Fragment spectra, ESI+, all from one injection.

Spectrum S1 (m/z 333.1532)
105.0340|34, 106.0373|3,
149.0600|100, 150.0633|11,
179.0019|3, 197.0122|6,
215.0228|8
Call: Tentatively Diethylene glycol dibenzoate, O=C(OCCOCCOC(=O)c1ccccc1)c1ccccc1 (C18H18O5, [M+NH4]+). The selected precursor is its M+1 isotope peak. Estimated probability 0.65. Retention time: 6.0 min.

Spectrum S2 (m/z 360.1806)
79.0552|3, 81.0712|4,
85.0312|6, 91.0537|4,
95.0479|3, 95.0838|4,
105.0347|33 (C7H5O+), 105.0701|6 (C8H9+),
107.0501|3, 121.0300|3,
133.0632|4, 135.0808|3,
145.1008|3, 149.0600|100 (C9H9O2+),
149.0986|5, 150.0646|11,
163.0747|12 (C10H11O2+ loss of C10H15NO3), 175.1114|3,
189.1123|3, 201.1506|4,
217.1432|4 (C11H21O4+ loss of C9H5NO), 343.2365|4
Call: Ion formula probably C20H26NO5+. Estimated probability 0.53. Retention time: 6.0 min.

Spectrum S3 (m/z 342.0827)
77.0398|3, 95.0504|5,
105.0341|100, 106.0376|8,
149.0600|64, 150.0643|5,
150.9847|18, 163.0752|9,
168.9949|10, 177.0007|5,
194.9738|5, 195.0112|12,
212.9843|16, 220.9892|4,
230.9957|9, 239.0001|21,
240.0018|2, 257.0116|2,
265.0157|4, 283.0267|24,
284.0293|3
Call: Fragments with one fitting formula: 95.0504 C6H7O+. Candidate ion formulas, none certain: C8H22N3NaO6PS+ (score 0.10, explains 97%). Retention time: 6.0 min.

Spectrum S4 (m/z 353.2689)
67.0559|20, 79.0549|20 (C6H7+),
81.0708|32 (C6H9+), 91.0556|20 (C7H7+),
93.0705|69 (C7H9+), 95.0868|44 (C7H11+),
107.0862|55 (C8H11+), 109.1023|32 (C8H13+),
121.1010|45 (C9H13+), 131.0865|36 (C10H11+),
135.1169|49 (C10H15+), 145.1016|37 (C11H13+),
147.1172|24 (C11H15+), 149.1337|50 (C11H17+),
159.1175|27 (C12H15+ loss of C9H22O4), 161.1332|22 (C12H17+ loss of C9H20O4),
163.1483|25 (C12H19+ loss of C9H18O4), 173.1317|23 (C13H17+ loss of C8H20O4),
187.1475|26 (C14H19+ loss of C7H18O4), 233.0780|24,
243.2103|27 (C18H27+ loss of C3H10O4), 261.2215|100 (C18H29O+ loss of C3H8O3)
Call: Likely the lipid MG 18:3 (C21H36O4, [M+H]+). Estimated probability 0.82. Retention time: 6.2 min.

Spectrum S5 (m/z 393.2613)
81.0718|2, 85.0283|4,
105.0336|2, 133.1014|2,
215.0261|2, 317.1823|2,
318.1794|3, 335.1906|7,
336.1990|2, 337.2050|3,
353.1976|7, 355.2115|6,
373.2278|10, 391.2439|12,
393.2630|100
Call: Fragments with one fitting formula: 133.1014 C10H13+, 85.0283 C4H5O2+. Retention time: 6.2 min.

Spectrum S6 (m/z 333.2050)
105.0346|39 (C7H5O+), 106.0374|3,
149.0598|100 (C9H9O2+ loss of C9H21NaO2), 150.0634|11,
179.0027|2, 197.0130|3,
215.0223|4, 215.0592|3,
233.0693|4, 247.0850|4
Call: Ion C18H30NaO4+, likely [M+Na]+ of C18H30O4; structure open. Another ion of the same compound would help confirm this. Estimated probability 0.83. Retention time: 6.3 min.

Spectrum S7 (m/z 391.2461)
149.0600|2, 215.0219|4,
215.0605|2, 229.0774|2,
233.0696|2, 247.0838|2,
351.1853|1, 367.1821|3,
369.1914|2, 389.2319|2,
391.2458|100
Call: Ion formula probably C23H35O5+. This scan alone may not settle the call. Retention time: 6.3 min.

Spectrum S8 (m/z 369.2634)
79.0546|12 (C6H7+), 81.0334|13 (C5H5O+),
93.0706|35 (C7H9+), 95.0498|20 (C6H7O+),
95.0845|19 (C7H11+), 105.0708|21 (C8H9+),
107.0869|27 (C8H11+), 109.1013|18 (C8H13+),
119.0862|17 (C9H11+), 121.1019|14 (C9H13+),
133.1004|19 (C10H13+), 135.1159|22 (C10H15+),
147.1177|20 (C11H15+), 151.1126|100 (C10H15O+),
161.1317|22 (C12H17+), 163.1120|15 (C11H15O+),
165.1277|14 (C11H17O+), 179.1429|44 (C12H19O+ loss of C9H18O4),
249.2222|15 (C17H29O+ loss of C4H8O4), 259.2054|17 (C18H27O+ loss of C3H10O4),
277.2164|64 (C18H29O2+ loss of C3H8O3), 351.2536|16 (C21H35O4+ loss of H2O)
Call: Likely the lipid MG 18:3;O (C21H36O5, [M+H]+). Estimated probability 0.71. Retention time: 6.3 min.

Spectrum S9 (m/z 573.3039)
98.9851|3, 155.0104|14 (C3H8O5P+),
173.0211|3, 239.2387|5 (C16H31O+),
261.0392|3, 261.1092|4 (C8H22O7P+),
313.2744|100 (C19H37O3+), 314.2787|21,
315.2795|2, 335.0763|4,
337.1075|4, 365.1390|2
Call: Likely the lipid LPI 16:0 (C25H49O12P, [M+H]+). Estimated probability 0.90. Retention time: 6.4 min.

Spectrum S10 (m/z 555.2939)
85.1020|7 (C6H13+), 95.0850|5 (C7H11+),
98.9845|20 (H4O4P+), 109.1005|6 (C8H13+),
135.0815|5 (C9H11O+), 135.1168|5 (C10H15+),
151.1106|5 (C10H15O+), 155.0109|100 (C3H8O5P+),
156.0150|5, 173.0199|5 (C3H10O6P+),
189.1106|4 (C9H17O4+), 239.2350|7 (C16H31O+),
291.1979|6 (C18H27O3+), 313.2730|30 (C19H37O3+),
314.2764|7, 317.0644|5 (C9H18O10P+),
337.1055|5 (C13H22O8P+), 369.1983|7,
393.2401|4 (C19H38O6P+ loss of C6H10O5), 552.3616|6,
553.3363|8, 555.3017|6
Call: Likely the lipid LPI 16:0 (C25H49O12P, [M+H-H2O]+). Estimated probability 0.71. Retention time: 6.4 min.

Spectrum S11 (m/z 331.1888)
105.0340|30 (C7H5O+), 106.0378|3,
149.0602|100 (C9H9O2+ loss of C9H19NaO2), 150.0633|14,
331.1868|10 (C18H28NaO4+ (precursor))
Call: Tentatively 2-(2-heptoxyethoxy)ethyl benzoate, CCCCCCCOCCOCCOC(=O)c1ccccc1 (C18H28O4, [M+Na]+). Estimated probability 0.58. Retention time: 6.5 min.
Structure candidates for C18H28O4 [M+Na]+, most likely first: 58% 2-(2-heptoxyethoxy)ethyl benzoate, CCCCCCCOCCOCCOC(=O)c1ccccc1; 42% not listed

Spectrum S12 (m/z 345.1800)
105.0340|100 (C7H5O+), 106.0393|5,
163.0759|87 (C10H11O2+ loss of C5H20NaO3P), 164.0782|11,
289.1169|12 (C11H23NaO5P+ loss of C4H8), 345.1783|13 (C15H31NaO5P+ (precursor))
Call: Ion C15H31NaO5P+, likely [M+Na]+ of C15H31O5P; structure open. This scan alone may not settle the call. Estimated probability 0.73. Retention time: 6.5 min.
Structure candidates for C15H31O5P [M+Na]+, most likely first: 33% butyl 3-dibutoxyphosphorylpropanoate, CCCCOC(=O)CCP(=O)(OCCCC)OCCCC; 5% butyl 2-dibutoxyphosphorylpropanoate, CCCCOC(=O)C(C)P(=O)(OCCCC)OCCCC; 62% not listed

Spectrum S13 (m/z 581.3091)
95.0834|5, 98.9853|15 (H4O4P+),
121.0997|10, 149.0623|5,
149.1336|8 (C11H17+), 155.0110|100 (C3H8O5P+),
173.0984|6, 265.1392|6,
265.2519|20 (C18H33O+), 267.1562|12,
269.2078|6, 317.0652|7,
335.1914|8, 335.2148|7,
337.1028|27 (C13H22O8P+), 339.2901|30 (C21H39O3+),
345.1894|9 (C17H29O7+), 353.2020|10,
427.3238|5, 578.3371|11,
578.3847|9, 579.3519|39
Call: Tentatively the lipid LPI 18:1 (C27H51O12P, [M+H-H2O]+). Estimated probability 0.61. Retention time: 6.6 min.

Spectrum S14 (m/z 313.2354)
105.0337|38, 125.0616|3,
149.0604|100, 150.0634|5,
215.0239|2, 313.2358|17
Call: Candidate ion formulas, none certain: C18H33O4+ (score 0.42, explains 72%). Retention time: 6.6 min.

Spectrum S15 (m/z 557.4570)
81.0705|5 (C6H9+), 89.0616|5,
95.0866|9 (C7H11+), 105.0716|5,
109.1017|4 (C8H13+), 119.0856|9 (C9H11+),
123.1179|6 (C9H15+), 133.1019|6 (C10H13+),
147.1161|6 (C11H15+), 161.1332|5 (C12H17+),
175.1488|10 (C13H19+), 201.1631|4 (C15H21+),
231.2084|5, 303.2308|4 (C20H31O2+),
317.2461|4 (C21H33O2+), 331.2661|6 (C22H35O2+),
387.3242|5 (C26H43O2+ loss of C10H18O2), 415.3609|6,
521.4380|9 (C36H57O2+ loss of 2 H2O), 539.4460|11 (C36H59O3+ loss of H2O),
540.4509|4, 557.4569|100 (C36H61O4+ (precursor))
Call: Ion formula probably C36H61O4+. Estimated probability 0.89. Retention time: 6.6 min.

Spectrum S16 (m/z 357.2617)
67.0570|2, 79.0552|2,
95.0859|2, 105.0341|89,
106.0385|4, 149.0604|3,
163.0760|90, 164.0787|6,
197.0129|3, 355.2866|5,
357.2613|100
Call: Candidate ion formulas, none certain: C20H37O5+ (score 0.45, explains 70%). Retention time: 6.6 min.

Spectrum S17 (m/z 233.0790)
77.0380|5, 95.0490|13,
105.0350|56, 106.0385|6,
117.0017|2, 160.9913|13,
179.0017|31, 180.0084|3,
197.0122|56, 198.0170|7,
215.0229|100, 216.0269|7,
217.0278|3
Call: Ion formula C11H14NaO4+; adduct and structure open. Another ion of the same compound would help confirm this. Some main peaks are unassigned, so the spectrum may be mixed. Retention time: 6.7 min.

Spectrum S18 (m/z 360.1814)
105.0342|93 (C7H5O+), 106.0378|7,
163.0759|100 (C10H11O2+ loss of C10H15NO3), 164.0795|8,
179.0011|3, 197.0129|6,
215.0234|10
Call: Tentatively Di(propylene glycol) dibenzoate, CC(COCC(C)OC(=O)c1ccccc1)OC(=O)c1ccccc1 (C20H22O5, [M+NH4]+). Likely class: Benzene and substituted derivatives. Estimated probability 0.62. Retention time: 6.8 min.
Structure candidates for C20H22O5 [M+NH4]+, most likely first: 62% Di(propylene glycol) dibenzoate, CC(COCC(C)OC(=O)c1ccccc1)OC(=O)c1ccccc1; 14% 2-(2-benzoyloxypropoxy)propyl benzoate, CC(COC(=O)c1ccccc1)OCC(C)OC(=O)c1ccccc1; 6% 2-(1-benzoyloxypropan-2-yloxy)propyl benzoate, CC(COC(=O)c1ccccc1)OC(C)COC(=O)c1ccccc1; 4% 3-(3-benzoyloxypropoxy)propyl benzoate, O=C(OCCCOCCCOC(=O)c1ccccc1)c1ccccc1; 14% not listed

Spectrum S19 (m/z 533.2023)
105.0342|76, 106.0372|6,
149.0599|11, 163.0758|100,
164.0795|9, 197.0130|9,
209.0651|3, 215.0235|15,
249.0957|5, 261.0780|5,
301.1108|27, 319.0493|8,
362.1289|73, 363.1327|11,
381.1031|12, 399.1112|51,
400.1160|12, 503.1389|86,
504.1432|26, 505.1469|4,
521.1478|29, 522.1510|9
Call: Ion formula probably C26H26FN8O4+. The call may need more than this one scan. Estimated probability 0.72. Retention time: 6.8 min.
Structure candidates for C26H25FN8O4 [M+H]+, most likely first: 50% C#CCN(Cc1cc2c(=O)[nH]c(C)nc2cc1C)c1ccc(C(=O)NC(CCc2nn[nH]n2)C(=O)O)c(F)c1; 50% not listed

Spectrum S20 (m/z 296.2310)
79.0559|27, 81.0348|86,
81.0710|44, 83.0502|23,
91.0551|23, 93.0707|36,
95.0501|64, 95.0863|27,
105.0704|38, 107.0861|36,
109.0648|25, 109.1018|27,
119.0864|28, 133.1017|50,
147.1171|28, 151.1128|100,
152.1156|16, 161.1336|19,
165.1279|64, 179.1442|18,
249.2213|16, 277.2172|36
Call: Tentatively the lipid FA 18:3;O (C18H30O3, [M+H]+). The selected precursor is its M+1 isotope peak. Estimated probability 0.59. Retention time: 6.8 min.

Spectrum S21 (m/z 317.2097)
105.0345|41 (C7H5O+), 106.0371|3,
149.0603|100 (C9H9O2+ loss of C9H21NaO), 150.0641|11,
317.2111|7 (C18H30NaO3+ (precursor))
Call: Tentatively the lipid FA 18:3;O (C18H30O3, [M+Na]+). Another ion of the same compound would help confirm this. Estimated probability 0.57. Retention time: 6.8 min.

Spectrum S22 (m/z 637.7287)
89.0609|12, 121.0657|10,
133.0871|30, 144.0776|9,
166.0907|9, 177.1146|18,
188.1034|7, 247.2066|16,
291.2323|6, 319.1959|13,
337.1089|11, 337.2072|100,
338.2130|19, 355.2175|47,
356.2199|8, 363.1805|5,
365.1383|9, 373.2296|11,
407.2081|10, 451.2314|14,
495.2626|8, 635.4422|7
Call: Fragments with one fitting formula: 121.0657 C8H9O+, 89.0609 C4H9O2+. Retention time: 6.9 min.

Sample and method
Sample origin: Homo sapiens
Acquired on: maXis
Study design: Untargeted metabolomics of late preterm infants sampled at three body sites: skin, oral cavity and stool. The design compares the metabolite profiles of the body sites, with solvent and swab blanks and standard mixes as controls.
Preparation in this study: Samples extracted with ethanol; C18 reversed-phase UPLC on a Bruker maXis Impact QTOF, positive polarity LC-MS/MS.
Material: feces
Clinical group: healthy late preterm infant
Method: C18 RP-UPLC maXis Impact positive mode
MassIVE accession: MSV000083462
